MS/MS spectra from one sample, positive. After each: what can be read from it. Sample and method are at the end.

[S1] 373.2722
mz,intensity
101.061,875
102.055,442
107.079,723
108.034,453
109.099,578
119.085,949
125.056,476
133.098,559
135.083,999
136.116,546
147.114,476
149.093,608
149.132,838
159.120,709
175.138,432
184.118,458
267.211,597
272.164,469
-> By mass alone: 119.085 C9H11+, 102.055 C4H8NO2+. Retention time: 32.2 min.

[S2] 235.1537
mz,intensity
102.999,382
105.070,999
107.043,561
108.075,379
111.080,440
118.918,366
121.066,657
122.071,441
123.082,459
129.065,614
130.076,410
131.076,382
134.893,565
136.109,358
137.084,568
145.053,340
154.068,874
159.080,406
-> By mass alone: 105.070 C8H9+. Retention time: 32.3 min.

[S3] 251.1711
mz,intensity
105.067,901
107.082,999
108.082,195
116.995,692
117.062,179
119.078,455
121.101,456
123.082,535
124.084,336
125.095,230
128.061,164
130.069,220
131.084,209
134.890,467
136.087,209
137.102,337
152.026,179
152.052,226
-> No annotation. Retention time: 32.3 min.

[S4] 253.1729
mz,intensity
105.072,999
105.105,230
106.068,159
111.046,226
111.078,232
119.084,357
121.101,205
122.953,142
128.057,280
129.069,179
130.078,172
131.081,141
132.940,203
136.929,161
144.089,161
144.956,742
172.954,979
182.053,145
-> By mass alone: 121.101 C9H13+. Retention time: 32.4 min.

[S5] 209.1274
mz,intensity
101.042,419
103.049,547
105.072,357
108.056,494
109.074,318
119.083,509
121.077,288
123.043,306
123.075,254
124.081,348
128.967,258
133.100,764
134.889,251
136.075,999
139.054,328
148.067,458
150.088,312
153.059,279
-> No annotation. Retention time: 32.4 min.

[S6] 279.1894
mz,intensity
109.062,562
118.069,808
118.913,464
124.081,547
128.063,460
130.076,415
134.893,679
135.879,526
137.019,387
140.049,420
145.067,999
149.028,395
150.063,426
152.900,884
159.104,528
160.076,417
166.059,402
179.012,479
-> Unassigned. Retention time: 32.4 min.

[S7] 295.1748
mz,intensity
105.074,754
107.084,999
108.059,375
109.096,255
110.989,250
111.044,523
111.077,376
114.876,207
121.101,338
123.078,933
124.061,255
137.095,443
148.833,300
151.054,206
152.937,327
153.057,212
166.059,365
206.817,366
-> Not annotated. Retention time: 32.7 min.

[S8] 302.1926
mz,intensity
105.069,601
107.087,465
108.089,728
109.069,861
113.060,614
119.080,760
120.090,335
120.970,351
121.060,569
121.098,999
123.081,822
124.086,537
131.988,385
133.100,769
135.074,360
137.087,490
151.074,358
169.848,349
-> Not annotated. Retention time: 32.7 min.

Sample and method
Listed for the study as a whole: rat, mouse
Instrument: 6530 QTOF/MS
Preparation in this study: Plasma samples from orally dosed animals analysed by LC-MS/MS on an Agilent 6530 QTOF.
Sample: material: plasma; time: 4 h
Project: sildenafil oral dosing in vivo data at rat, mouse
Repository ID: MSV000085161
